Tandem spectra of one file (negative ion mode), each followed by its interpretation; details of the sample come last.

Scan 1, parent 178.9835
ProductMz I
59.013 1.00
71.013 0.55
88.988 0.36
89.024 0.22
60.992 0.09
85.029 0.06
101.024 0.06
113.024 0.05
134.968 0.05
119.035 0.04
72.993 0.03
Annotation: No formula scored well. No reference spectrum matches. The spectrum may be mixed. Observed at 1.1 min. Energy setting: 40.

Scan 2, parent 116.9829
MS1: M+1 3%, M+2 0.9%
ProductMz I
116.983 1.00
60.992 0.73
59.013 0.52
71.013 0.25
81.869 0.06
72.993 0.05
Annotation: Ion formula C3HO5-; adduct and structure open. Observed at 1.4 min. Energy setting: 40.

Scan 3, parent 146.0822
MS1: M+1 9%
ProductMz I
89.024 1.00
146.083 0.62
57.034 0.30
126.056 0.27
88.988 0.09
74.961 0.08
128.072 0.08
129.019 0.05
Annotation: Likely formula C6H13NO3 ([M-H]-, ion C6H12NO3-). Observed at 1.2 min. Energy setting: 40.
Peak formulas, by exact mass: 57.034: C3H5O- (C3H7NO2 lost) | 89.024: C3H5O3- (C3H7N lost) | 128.072: C6H10NO2- (H2O lost) | 146.083: C6H12NO3- (precursor)
Structure candidates for C6H13NO3 [M-H]-, most likely first: Deoxyfuconojirimycin, CC1NCC(O)C(O)C1O, p=10% | none of these, p=90%

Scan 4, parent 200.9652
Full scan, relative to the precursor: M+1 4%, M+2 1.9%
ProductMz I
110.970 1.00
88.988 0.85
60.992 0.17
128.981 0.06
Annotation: Reads as inorganic or metal-containing ion. Observed at 1.1 min. Energy setting: 40.

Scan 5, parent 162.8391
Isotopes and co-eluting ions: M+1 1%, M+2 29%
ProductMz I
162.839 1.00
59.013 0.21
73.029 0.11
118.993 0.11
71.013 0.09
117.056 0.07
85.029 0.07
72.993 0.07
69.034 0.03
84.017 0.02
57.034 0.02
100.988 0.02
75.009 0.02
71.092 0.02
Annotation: No formula scored well. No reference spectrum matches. Observed at 1.1 min. Energy setting: 40.

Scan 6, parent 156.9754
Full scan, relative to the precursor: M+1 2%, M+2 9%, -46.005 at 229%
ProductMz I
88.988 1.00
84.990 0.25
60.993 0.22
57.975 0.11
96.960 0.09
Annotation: Probably not a sample metabolite as such: magnesium adduct ion, MgC5H2O3Na-. Observed at 1.1 min. Energy setting: 40.

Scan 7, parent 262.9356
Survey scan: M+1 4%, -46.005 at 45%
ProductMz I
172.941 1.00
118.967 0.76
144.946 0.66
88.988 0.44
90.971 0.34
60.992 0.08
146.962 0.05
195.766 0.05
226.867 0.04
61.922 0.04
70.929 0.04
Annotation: Reads as inorganic or metal-containing ion. Observed at 1.0 min. Energy setting: 40.

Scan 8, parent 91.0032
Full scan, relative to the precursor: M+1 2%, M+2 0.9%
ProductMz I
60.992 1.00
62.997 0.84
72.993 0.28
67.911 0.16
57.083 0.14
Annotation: Mass differences fit H2O to 72.993, CH2O to 60.992. No formula scored well. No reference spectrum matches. Observed at 1.1 min. Energy setting: 40.

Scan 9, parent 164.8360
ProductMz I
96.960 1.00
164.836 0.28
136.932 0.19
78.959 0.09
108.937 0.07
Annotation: Reads as inorganic or metal-containing ion. The spectrum may be mixed. Observed at 1.3 min. Energy setting: 40.

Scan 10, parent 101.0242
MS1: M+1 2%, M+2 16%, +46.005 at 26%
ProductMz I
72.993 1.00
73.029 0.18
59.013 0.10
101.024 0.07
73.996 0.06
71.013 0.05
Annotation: Tentative composition C4H5O3-. Observed at 1.2 min. Energy setting: 40.
Peak formulas, by exact mass: 59.013: C2H3O2- (C2H2O lost) | 71.013: C3H3O2- (CH2O lost) | 72.993: C2HO3- (C2H4 lost) | 73.029: C3H5O2- (CO lost) | 101.024: C4H5O3- (precursor)

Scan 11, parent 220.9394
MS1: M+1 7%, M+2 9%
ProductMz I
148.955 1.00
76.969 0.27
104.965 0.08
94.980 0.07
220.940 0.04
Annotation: Reads as inorganic or metal-containing ion. Observed at 1.3 min. Energy setting: 40.

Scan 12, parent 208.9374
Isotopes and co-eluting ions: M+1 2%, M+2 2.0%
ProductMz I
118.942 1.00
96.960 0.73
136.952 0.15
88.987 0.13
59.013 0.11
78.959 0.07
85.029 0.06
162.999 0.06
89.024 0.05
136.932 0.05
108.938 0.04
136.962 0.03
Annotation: Reads as inorganic or metal-containing ion. Observed at 1.1 min. Energy setting: 40.

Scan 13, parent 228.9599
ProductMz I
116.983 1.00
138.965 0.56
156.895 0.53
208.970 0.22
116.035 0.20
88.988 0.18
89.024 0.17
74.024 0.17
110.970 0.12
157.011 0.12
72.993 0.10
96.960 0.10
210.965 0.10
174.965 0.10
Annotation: Reads as inorganic or metal-containing ion. Observed at 1.2 min. Energy setting: 40.

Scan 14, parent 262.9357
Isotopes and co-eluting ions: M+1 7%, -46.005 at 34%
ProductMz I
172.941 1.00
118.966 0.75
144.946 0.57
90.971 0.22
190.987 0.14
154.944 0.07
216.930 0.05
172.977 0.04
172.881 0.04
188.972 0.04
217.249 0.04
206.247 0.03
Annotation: Reads as inorganic or metal-containing ion. Observed at 1.4 min. Energy setting: 40.

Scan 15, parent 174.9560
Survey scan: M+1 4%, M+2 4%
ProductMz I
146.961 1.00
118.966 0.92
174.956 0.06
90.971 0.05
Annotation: Probably not a sample metabolite as such: calcium adduct ion, CaC3H3O6-. Observed at 1.3 min. Energy setting: 40.

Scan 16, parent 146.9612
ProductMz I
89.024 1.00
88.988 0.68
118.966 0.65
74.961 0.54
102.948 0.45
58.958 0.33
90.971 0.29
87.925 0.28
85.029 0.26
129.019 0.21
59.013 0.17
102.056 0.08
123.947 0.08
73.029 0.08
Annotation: Reads as inorganic or metal-containing ion. The spectrum may be mixed. Observed at 1.3 min. Energy setting: 40.

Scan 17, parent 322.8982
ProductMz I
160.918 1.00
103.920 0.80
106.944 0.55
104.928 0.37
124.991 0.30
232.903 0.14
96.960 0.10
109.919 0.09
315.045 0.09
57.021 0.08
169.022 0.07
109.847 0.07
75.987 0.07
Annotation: Reads as inorganic or metal-containing ion. Observed at 1.1 min. Energy setting: 40.

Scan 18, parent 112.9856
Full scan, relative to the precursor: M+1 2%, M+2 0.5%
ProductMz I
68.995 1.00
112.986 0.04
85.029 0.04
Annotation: Likely Trifluoroacetic acid, O=C(O)C(F)(F)F (C2HF3O2, [M-H]-). Observed at 1.0 min. Energy setting: 40.
Peak formulas, by exact mass: 68.995: CF3- (CO2 lost) | 112.986: C2F3O2- (precursor)
Structure candidates for C2HF3O2 [M-H]-, most likely first: Trifluoroacetic acid, O=C(O)C(F)(F)F, p=82% | none of these, p=18%

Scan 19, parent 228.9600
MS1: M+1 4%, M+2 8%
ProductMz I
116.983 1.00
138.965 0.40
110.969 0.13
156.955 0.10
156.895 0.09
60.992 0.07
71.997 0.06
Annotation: Reads as inorganic or metal-containing ion. Observed at 1.4 min. Energy setting: 40.

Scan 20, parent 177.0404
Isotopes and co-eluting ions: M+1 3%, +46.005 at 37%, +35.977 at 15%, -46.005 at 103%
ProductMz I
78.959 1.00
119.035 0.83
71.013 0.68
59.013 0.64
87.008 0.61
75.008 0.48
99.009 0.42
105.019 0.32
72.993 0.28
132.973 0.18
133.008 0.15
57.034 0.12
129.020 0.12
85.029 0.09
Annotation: Ion formula C6H9O6-; adduct and structure open. Observed at 1.2 min. Energy setting: 40.
Peak formulas, by exact mass: 57.034: C3H5O- | 59.013: C2H3O2- | 71.013: C3H3O2- | 72.993: C2HO3- | 75.008: C2H3O3- | 85.029: C4H5O2- (C2H4O4 lost) | 87.008: C3H3O3- (C3H6O3 lost) | 99.009: C4H3O3- (C2H6O3 lost) | 105.019: C3H5O4- (C3H4O2 lost) | 119.035: C4H7O4- (C2H2O2 lost) | 129.020: C5H5O4- (CH4O2 lost)

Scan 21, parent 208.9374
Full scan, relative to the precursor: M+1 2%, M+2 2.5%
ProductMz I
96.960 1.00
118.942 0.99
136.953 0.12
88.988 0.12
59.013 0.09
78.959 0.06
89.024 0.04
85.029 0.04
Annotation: Reads as inorganic or metal-containing ion. Observed at 1.3 min. Energy setting: 40.

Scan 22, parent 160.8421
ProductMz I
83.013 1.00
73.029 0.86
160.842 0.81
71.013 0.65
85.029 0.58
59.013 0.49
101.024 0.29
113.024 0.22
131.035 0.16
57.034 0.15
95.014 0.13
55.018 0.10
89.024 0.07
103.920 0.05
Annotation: No formula scored well. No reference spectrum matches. The spectrum may be mixed. Observed at 1.0 min. Energy setting: 40.

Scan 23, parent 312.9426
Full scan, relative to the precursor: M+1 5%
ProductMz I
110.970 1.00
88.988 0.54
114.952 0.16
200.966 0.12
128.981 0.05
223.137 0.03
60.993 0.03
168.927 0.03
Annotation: Reads as inorganic or metal-containing ion. Observed at 1.1 min. Energy setting: 40.

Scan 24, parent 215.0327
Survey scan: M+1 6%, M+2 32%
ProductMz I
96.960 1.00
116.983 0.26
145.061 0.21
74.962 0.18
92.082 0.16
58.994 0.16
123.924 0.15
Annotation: Reads as inorganic or metal-containing ion. Observed at 1.1 min. Energy setting: 40.

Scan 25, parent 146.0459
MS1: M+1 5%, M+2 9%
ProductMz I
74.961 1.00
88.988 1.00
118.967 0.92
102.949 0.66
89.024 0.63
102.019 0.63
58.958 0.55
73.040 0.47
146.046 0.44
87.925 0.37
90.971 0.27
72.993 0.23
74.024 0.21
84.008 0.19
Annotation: Likely formula C5H9NO4 ([M-H]-, ion C5H8NO4-). Much of the strong signal is not assigned to this ion. Observed at 1.4 min. Energy setting: 40.

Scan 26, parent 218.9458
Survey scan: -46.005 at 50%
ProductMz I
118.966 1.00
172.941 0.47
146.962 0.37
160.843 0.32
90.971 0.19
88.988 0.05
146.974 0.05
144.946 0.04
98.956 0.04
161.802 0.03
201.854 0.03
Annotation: Reads as inorganic or metal-containing ion. Observed at 1.0 min. Energy setting: 40.

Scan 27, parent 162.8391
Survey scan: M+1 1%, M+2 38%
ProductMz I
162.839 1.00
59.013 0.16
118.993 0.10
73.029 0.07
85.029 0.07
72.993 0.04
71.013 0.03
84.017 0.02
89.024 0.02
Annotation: No formula scored well. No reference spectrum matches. Observed at 1.3 min. Energy setting: 40.

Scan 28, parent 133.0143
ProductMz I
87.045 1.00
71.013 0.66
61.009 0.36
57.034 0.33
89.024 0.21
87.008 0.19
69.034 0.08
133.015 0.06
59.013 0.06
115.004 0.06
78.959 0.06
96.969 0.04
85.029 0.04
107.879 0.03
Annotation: Ion formula C4H5O5-; adduct and structure open. The spectrum may be mixed. Observed at 1.3 min. Energy setting: 40.
Peak formulas, by exact mass: 59.013: C2H3O2- (C2H2O3 lost) | 71.013: C3H3O2- (CH2O3 lost) | 87.008: C3H3O3- (CH2O2 lost) | 89.024: C3H5O3- (CO2 lost) | 115.004: C4H3O4- (H2O lost) | 133.015: C4H5O5- (precursor)

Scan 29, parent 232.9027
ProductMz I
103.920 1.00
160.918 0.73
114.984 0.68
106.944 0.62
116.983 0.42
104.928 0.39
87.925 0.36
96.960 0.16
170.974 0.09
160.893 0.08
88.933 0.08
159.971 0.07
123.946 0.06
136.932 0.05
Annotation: Reads as inorganic or metal-containing ion. Observed at 1.4 min. Energy setting: 40.

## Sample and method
Sample origin: Canis lupus familiaris
Acquired on: Thermo Q Exactive Orbitrap
Material: serum
Sample: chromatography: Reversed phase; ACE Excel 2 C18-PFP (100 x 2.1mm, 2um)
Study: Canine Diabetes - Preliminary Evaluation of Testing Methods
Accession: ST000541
